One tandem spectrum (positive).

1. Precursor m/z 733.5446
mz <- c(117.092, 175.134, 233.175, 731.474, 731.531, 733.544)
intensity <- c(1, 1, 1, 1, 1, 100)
The ion is C38H78NaO11+. Another ion of the same compound would help confirm this. Observed at 8.3 min.
